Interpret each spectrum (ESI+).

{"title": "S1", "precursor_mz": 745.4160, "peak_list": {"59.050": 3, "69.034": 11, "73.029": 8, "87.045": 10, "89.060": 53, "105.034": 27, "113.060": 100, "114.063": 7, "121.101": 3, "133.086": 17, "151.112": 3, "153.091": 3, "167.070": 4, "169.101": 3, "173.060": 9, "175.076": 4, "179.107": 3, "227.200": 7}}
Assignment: Low-mass fragments fit 89.060 C4H9O2+, 87.045 C4H7O2+, 73.029 C3H5O2+. Often a marker: 89.060 (polyethylene glycol unit); isomers are possible. Formula candidates: C41H61O12+ 0.15. RT = 18.3 min

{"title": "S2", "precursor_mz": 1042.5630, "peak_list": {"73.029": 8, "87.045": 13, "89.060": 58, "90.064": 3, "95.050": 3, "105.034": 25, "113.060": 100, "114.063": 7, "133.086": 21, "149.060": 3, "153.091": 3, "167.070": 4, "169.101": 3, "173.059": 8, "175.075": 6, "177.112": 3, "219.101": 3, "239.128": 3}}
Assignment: Low-mass fragments fit 89.060 C4H9O2+, 87.045 C4H7O2+, 73.029 C3H5O2+. Often a marker: 89.060 (polyethylene glycol unit); isomers are possible. RT = 18.3 min

{"title": "S3", "precursor_mz": 894.4875, "peak_list": {"69.034": [11, "C4H5O+"], "73.029": [8, "C3H5O2+"], "87.045": [12, "C4H7O2+"], "89.060": [56, "C4H9O2+"], "90.063": 2, "105.034": [24, "C7H5O+"], "109.065": 3, "113.060": [100, "C6H9O2+"], "114.063": 7, "121.101": 2, "133.086": 18, "151.112": 3, "153.091": 3, "167.071": 4, "169.101": 3, "173.060": 9, "175.075": [4, "C11H11O2+"], "179.107": 2}}
Assignment: Ion formula probably C46H72NO16+. RT = 18.3 min

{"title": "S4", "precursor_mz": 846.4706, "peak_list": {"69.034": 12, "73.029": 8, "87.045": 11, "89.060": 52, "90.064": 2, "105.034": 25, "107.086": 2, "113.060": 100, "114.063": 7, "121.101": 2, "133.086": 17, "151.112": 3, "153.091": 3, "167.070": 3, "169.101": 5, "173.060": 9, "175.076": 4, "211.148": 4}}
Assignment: Low-mass fragments fit 89.060 C4H9O2+, 87.045 C4H7O2+, 73.029 C3H5O2+. Often a marker: 89.060 (polyethylene glycol unit); isomers are possible. RT = 18.4 min

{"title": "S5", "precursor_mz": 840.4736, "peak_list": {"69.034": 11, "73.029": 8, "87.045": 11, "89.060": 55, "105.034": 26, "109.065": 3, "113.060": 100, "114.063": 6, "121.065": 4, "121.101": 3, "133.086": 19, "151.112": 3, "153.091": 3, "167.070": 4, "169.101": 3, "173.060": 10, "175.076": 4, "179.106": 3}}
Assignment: Low-mass fragments fit 89.060 C4H9O2+, 87.045 C4H7O2+, 73.029 C3H5O2+. Often a marker: 89.060 (polyethylene glycol unit); isomers are possible. RT = 18.4 min

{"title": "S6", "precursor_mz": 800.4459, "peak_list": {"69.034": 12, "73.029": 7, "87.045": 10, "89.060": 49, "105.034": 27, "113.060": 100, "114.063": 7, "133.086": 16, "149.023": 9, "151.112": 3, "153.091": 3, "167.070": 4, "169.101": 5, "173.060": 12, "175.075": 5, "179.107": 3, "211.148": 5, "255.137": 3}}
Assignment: Low-mass fragments fit 89.060 C4H9O2+, 87.045 C4H7O2+, 73.029 C3H5O2+. Often a marker: 89.060 (polyethylene glycol unit); isomers are possible. RT = 18.4 min

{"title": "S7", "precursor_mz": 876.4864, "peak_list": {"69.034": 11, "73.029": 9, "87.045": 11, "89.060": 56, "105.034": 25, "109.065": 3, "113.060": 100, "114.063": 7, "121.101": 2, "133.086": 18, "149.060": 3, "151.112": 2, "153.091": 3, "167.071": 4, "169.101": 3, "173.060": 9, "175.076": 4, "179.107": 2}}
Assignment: Low-mass fragments fit 89.060 C4H9O2+, 87.045 C4H7O2+, 73.029 C3H5O2+. Often a marker: 89.060 (polyethylene glycol unit); isomers are possible. RT = 18.4 min

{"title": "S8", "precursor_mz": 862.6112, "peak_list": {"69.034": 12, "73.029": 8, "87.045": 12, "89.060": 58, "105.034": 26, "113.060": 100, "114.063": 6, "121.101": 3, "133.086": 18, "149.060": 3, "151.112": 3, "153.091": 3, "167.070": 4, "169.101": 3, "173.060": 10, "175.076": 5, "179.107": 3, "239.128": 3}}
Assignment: Low-mass fragments fit 89.060 C4H9O2+, 87.045 C4H7O2+, 73.029 C3H5O2+. Often a marker: 89.060 (polyethylene glycol unit); isomers are possible. RT = 18.4 min

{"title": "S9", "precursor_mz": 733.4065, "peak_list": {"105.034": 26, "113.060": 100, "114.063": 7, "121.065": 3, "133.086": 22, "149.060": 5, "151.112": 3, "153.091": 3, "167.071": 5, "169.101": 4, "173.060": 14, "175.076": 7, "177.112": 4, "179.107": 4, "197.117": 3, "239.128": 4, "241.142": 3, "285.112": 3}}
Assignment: Formula candidates: C47H57O7+ 0.09. RT = 18.4 min

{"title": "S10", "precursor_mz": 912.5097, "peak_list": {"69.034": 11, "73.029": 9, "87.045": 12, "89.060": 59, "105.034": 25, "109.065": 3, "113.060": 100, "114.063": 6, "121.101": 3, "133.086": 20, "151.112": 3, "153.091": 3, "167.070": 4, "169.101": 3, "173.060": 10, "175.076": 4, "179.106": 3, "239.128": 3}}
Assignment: Low-mass fragments fit 89.060 C4H9O2+, 87.045 C4H7O2+, 73.029 C3H5O2+. Often a marker: 89.060 (polyethylene glycol unit); isomers are possible. RT = 18.4 min

{"title": "S11", "precursor_mz": 567.4119, "peak_list": {"57.071": 2, "59.050": [15, "C3H7O+"], "69.034": [9, "C4H5O+"], "73.029": [5, "C3H5O2+"], "87.045": [6, "C4H7O2+"], "89.060": [31, "C4H9O2+"], "95.086": 2, "103.076": [9, "C5H11O2+"], "105.034": [23, "C7H5O+"], "113.060": [73, "C6H9O2+"], "114.063": 5, "133.086": 10, "167.070": 3, "169.101": 2, "173.060": 5, "175.075": [5, "C11H11O2+"], "227.200": [100, "C14H27O2+"], "228.204": 15}}
Assignment: Tentatively CCCCCCCCCCCC(=O)OCCOCCOCCOCCOCCOCCOCCOCCOC or a related isomer (C29H58O10, [M+H]+). RT = 18.4 min.
Possible structures for C29H58O10 [M+H]+ (probability): 0.39 CCCCCCCCCCCC(=O)OCCOCCOCCOCCOCCOCCOCCOCCOC; 0.61 something else

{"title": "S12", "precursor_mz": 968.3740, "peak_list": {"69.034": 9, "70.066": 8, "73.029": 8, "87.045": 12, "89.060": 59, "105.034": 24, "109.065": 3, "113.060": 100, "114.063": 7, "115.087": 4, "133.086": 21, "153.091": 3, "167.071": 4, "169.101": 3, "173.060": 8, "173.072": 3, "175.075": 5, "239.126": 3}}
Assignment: Low-mass fragments fit 89.060 C4H9O2+, 87.045 C4H7O2+, 73.029 C3H5O2+, 70.066 C4H8N+. Often a marker: 89.060 (polyethylene glycol unit); isomers are possible. RT = 18.4 min

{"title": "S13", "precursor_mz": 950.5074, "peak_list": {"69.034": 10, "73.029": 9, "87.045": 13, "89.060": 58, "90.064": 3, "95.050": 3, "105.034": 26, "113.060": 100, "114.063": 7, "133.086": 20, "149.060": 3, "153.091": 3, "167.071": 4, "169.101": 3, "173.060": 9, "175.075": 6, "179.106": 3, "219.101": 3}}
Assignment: Low-mass fragments fit 89.060 C4H9O2+, 87.045 C4H7O2+, 73.029 C3H5O2+. Often a marker: 89.060 (polyethylene glycol unit); isomers are possible. RT = 18.4 min

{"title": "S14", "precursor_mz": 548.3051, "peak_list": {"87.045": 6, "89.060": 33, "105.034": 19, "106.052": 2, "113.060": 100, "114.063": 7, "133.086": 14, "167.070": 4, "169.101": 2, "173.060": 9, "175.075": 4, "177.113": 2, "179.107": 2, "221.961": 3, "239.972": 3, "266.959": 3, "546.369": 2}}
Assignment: Low-mass fragments fit 89.060 C4H9O2+, 87.045 C4H7O2+. Often a marker: 89.060 (polyethylene glycol unit); isomers are possible. RT = 18.4 min

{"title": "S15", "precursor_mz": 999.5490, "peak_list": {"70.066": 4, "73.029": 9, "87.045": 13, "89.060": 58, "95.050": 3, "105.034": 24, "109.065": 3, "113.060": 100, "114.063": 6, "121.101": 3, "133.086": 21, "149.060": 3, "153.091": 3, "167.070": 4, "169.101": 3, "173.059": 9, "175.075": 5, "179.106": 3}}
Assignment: Low-mass fragments fit 89.060 C4H9O2+, 87.045 C4H7O2+, 73.029 C3H5O2+. Often a marker: 89.060 (polyethylene glycol unit); isomers are possible. RT = 18.4 min

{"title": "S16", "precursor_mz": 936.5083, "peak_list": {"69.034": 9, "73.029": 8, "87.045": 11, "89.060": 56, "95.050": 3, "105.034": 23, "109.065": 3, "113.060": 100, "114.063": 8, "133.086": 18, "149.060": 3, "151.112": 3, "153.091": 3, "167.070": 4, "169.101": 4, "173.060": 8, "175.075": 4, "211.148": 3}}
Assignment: Low-mass fragments fit 89.060 C4H9O2+, 87.045 C4H7O2+, 73.029 C3H5O2+. Often a marker: 89.060 (polyethylene glycol unit); isomers are possible. RT = 18.5 min

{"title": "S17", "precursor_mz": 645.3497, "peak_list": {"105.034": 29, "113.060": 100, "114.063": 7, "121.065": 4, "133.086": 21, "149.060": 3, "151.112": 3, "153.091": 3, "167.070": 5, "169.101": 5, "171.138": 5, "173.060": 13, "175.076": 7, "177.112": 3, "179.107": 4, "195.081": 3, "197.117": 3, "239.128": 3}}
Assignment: Formula candidates: C32H53O13+ 0.16. RT = 18.5 min

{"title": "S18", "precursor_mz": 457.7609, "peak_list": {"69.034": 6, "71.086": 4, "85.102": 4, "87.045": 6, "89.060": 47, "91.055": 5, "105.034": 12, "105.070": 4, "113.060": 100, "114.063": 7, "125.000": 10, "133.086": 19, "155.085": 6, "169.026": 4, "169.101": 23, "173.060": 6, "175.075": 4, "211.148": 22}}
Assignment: Low-mass fragments fit 89.060 C4H9O2+, 87.045 C4H7O2+. Often a marker: 89.060 (polyethylene glycol unit); isomers are possible. RT = 18.5 min

{"title": "S19", "precursor_mz": 574.3233, "peak_list": {"87.045": [8, "C4H7O2+"], "89.060": [40, "C4H9O2+"], "105.034": [28, "C7H5O+"], "106.052": 3, "113.060": [100, "C6H9O2+"], "114.063": 8, "121.065": [5, "C8H9O+"], "133.086": 20, "149.060": 3, "151.112": 3, "153.091": 3, "167.070": [5, "C9H11O3+"], "169.101": 4, "173.060": 12, "175.075": [7, "C11H11O2+"], "177.112": 3, "179.107": 3, "197.118": 3}}
Assignment: Ion formula probably C28H48NO11+. The call may need more than this one scan. RT = 18.5 min

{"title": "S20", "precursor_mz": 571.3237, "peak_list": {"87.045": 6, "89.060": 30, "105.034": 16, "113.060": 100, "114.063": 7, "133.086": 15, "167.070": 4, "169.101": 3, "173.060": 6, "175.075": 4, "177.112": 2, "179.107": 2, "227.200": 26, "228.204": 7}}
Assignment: Low-mass fragments fit 89.060 C4H9O2+, 87.045 C4H7O2+. Often a marker: 89.060 (polyethylene glycol unit); isomers are possible. Formula candidates: C26H52O11P+ 0.35; C33H47O8+ 0.27; C31H48NaO8+ 0.12. RT = 18.5 min

{"title": "S21", "precursor_mz": 514.3599, "peak_list": {"59.050": [10, "C3H7O+"], "69.034": [12, "C4H5O+"], "73.029": [9, "C3H5O2+"], "87.045": [11, "C4H7O2+"], "89.060": [57, "C4H9O2+"], "105.034": [43, "C7H5O+"], "113.060": [100, "C6H9O2+"], "114.063": 7, "121.065": [5, "C8H9O+"], "122.081": 6, "133.086": 18, "149.024": 5, "167.070": [5, "C9H11O3+"], "169.101": [5, "C13H13+"], "171.138": [62, "C10H19O2+"], "172.141": 7, "173.060": 13, "175.075": [11, "C11H11O2+"]}}
Assignment: Ion formula probably C24H52NO10+. RT = 18.5 min.
Possible structures for C24H48O10 [M+NH4]+ (probability): 0.10 CCCCC(CC)C(=O)OCCOCCOCCOCCOCCOCCOCCOCCO; 0.08 CCCCCCCC(=O)OCCOCCOCCOCCOCCOCCOCCOCCO; 0.82 something else

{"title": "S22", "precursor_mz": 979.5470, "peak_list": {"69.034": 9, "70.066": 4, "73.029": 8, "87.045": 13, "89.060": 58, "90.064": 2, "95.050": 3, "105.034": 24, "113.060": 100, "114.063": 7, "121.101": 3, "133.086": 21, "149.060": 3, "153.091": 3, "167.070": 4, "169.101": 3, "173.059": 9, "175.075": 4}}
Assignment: Low-mass fragments fit 89.060 C4H9O2+, 87.045 C4H7O2+, 73.029 C3H5O2+. Often a marker: 89.060 (polyethylene glycol unit); isomers are possible. RT = 18.5 min

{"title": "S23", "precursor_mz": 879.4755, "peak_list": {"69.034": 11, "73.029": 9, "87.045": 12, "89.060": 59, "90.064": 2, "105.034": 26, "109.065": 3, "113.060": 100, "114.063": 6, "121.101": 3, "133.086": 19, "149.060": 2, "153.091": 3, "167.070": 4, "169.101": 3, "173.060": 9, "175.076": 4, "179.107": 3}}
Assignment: Low-mass fragments fit 89.060 C4H9O2+, 87.045 C4H7O2+, 73.029 C3H5O2+. Often a marker: 89.060 (polyethylene glycol unit); isomers are possible. RT = 18.5 min

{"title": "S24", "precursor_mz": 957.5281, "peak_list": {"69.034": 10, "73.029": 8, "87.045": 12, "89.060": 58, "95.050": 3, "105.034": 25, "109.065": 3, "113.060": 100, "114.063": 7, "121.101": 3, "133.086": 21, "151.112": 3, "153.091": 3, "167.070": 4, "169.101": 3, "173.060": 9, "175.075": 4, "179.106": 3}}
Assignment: Low-mass fragments fit 89.060 C4H9O2+, 87.045 C4H7O2+, 73.029 C3H5O2+. Often a marker: 89.060 (polyethylene glycol unit); isomers are possible. RT = 18.5 min

{"title": "S25", "precursor_mz": 540.4122, "peak_list": {"59.050": [16, "C3H7O+"], "69.034": [6, "C4H5O+"], "73.029": [6, "C3H5O2+"], "87.045": [6, "C4H7O2+"], "89.060": [31, "C4H9O2+"], "103.076": [9, "C5H11O2+"], "105.034": [17, "C7H5O+"], "113.060": [48, "C6H9O2+"], "114.063": 3, "133.086": 9, "167.070": 3, "171.138": [11, "C10H19O2+"], "173.060": 4, "175.075": 3, "199.169": 4, "225.185": 3, "227.200": [100, "C14H27O2+"], "228.204": 17}}
Assignment: Tentatively CCCCCCCCCCCC(=O)OCCOCCOCCOCCOCCOCCOCCOC or a related isomer (C27H54O9, [M+NH4]+). RT = 18.5 min.
Possible structures for C27H54O9 [M+NH4]+ (probability): 0.48 CCCCCCCCCCCC(=O)OCCOCCOCCOCCOCCOCCOCCOC; 0.52 something else

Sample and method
Organism: Theonella swinhoei
Acquired on: Q Exactive
Strain: yellow chemotype
Dataset: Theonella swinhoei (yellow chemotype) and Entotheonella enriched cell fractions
